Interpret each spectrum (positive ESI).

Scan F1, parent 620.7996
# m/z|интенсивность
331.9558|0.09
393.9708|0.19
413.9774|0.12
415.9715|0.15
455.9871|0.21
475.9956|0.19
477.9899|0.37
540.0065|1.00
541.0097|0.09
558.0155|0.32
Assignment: Likely inorganic or metal-containing ion. Confidence 0.80. Eluted at 3.3 min.

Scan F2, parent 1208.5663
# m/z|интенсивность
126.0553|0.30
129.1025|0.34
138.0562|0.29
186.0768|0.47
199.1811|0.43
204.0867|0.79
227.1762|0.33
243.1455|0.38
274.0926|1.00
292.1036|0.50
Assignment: Low-mass fragments fit 138.0562 C7H8NO2+, 129.1025 C6H13N2O+, 126.0553 C6H8NO2+. No formula scored well. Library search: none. Eluted at 4.3 min.

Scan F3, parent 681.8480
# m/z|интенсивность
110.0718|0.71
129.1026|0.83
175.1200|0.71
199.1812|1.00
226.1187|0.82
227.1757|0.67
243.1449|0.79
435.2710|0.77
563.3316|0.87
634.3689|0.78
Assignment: Low-mass fragments fit 129.1026 C6H13N2O+, 110.0718 C5H8N3+. Commonly read as 110.0718 (histidine immonium), though other structures fit. No formula scored well. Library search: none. Eluted at 3.7 min.

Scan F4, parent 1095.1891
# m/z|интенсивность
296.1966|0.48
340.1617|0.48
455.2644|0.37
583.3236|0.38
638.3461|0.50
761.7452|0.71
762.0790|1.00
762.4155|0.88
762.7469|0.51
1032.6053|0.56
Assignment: No formula scored well. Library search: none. Eluted at 4.8 min.

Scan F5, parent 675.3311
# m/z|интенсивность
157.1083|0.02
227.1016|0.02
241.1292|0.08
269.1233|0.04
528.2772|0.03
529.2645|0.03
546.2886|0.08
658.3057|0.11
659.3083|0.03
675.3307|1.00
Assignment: Likely formula C27H46N8O12 ([M+H]+, ion C27H47N8O12+). Class: Polypeptides. Confidence 0.88. Eluted at 0.5 min.
Possible structures for C27H46N8O12 [M+H]+ (probability): CC(C)CC(NC(=O)C(CCC(=O)O)NC(=O)C(N)CCCN=C(N)N)C(=O)NC(CCC(=O)O)C(=O)NC(CCC(=O)O)C(=O)O 0.16; CCC(C)C(NC(=O)C(CCC(=O)O)NC(=O)C(N)CCCNC(=N)N)C(=O)NC(CCC(=O)O)C(=O)NC(CCC(=O)O)C(=O)O (in silico) 0.05; not listed 0.79
Assigned peaks: 675.3307 = C27H47N8O12+ precursor; 658.3057 = C27H44N7O12+; 529.2645 = C22H37N6O9+; 241.1292 = C9H21O7+; 157.1083 = C6H13N4O+

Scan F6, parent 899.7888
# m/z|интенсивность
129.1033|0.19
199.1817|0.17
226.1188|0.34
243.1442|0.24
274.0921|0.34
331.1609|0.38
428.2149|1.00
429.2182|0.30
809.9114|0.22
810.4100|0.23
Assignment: Low-mass fragments fit 129.1033 C6H13N2O+. No formula scored well. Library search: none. Eluted at 4.3 min.

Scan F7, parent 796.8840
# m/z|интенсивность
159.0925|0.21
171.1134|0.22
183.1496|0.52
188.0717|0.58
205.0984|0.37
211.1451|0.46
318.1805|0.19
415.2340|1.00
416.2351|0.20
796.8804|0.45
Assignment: Low-mass fragments fit 171.1134 C8H15N2O2+, 159.0925 C10H11N2+. Commonly read as 159.0925 (tryptophan immonium), though other structures fit. No formula scored well. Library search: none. Eluted at 4.2 min.

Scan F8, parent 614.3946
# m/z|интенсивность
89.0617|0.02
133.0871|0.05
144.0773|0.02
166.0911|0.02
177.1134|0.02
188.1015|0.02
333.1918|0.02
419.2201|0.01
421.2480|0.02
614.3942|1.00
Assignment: Low-mass fragments fit 144.0773 C5H10N3O2+, 133.0871 C6H13O3+. Commonly read as 133.0871 (polyethylene glycol unit), though other structures fit. No formula scored well. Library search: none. Eluted at 8.3 min.

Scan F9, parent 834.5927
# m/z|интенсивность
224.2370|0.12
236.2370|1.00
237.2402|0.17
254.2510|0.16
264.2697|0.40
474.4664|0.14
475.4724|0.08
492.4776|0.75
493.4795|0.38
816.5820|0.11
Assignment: The ion is C44H84NO13+. This scan alone may not settle the call. Eluted at 9.5 min.

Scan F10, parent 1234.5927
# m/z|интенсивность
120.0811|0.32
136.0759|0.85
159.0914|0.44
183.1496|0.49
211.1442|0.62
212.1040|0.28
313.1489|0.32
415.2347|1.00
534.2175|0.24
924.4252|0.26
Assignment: Low-mass fragments fit 120.0811 C8H10N+. Commonly read as 120.0811 (phenylalanine immonium), though other structures fit. No formula scored well. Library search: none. Eluted at 5.3 min.

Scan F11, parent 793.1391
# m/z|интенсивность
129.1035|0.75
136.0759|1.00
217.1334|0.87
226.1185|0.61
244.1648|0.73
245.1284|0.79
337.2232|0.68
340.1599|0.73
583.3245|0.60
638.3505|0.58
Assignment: Low-mass fragments fit 129.1035 C6H13N2O+. No formula scored well. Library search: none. Eluted at 5.0 min.

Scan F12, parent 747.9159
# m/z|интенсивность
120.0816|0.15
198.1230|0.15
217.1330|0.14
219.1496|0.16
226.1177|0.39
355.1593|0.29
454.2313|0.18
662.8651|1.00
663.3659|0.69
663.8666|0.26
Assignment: Low-mass fragments fit 120.0816 C8H10N+. No formula scored well. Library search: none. Eluted at 4.3 min.

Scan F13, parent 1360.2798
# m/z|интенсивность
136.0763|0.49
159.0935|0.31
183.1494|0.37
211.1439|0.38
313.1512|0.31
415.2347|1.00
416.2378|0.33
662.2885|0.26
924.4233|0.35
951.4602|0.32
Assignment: Low-mass fragments fit 136.0763 C8H10NO+. Commonly read as 136.0763 (tyrosine immonium), though other structures fit. No formula scored well. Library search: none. Eluted at 5.2 min.

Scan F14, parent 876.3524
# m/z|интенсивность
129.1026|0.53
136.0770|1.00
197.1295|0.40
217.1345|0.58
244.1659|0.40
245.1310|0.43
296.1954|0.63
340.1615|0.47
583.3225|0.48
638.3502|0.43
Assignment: Low-mass fragments fit 136.0770 C8H10NO+, 129.1026 C6H13N2O+. Commonly read as 136.0770 (tyrosine immonium), though other structures fit. No formula scored well. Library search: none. Eluted at 4.8 min.

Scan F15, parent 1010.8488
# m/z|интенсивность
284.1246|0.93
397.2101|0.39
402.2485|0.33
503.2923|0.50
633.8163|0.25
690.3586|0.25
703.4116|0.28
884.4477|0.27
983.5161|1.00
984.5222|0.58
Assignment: No formula scored well. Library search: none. Eluted at 4.7 min.

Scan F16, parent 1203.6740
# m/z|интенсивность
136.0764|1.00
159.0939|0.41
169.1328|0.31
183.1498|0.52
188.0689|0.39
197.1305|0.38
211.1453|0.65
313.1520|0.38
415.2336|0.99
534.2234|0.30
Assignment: Low-mass fragments fit 136.0764 C8H10NO+. Commonly read as 136.0764 (tyrosine immonium), though other structures fit. No formula scored well. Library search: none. Eluted at 5.2 min.

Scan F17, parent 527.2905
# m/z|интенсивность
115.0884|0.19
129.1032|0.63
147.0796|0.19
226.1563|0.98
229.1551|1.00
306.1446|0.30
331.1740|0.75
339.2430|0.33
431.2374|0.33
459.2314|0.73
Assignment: Low-mass fragments fit 129.1032 C6H13N2O+. No formula scored well. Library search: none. Eluted at 3.5 min.

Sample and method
Source given for the study: food metagenome
MS platform: maXis
Extract: ethanol
Method: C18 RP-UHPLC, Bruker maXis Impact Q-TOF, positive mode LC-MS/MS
Material: food and beverage
Project: Global Foodomics dataset 3500
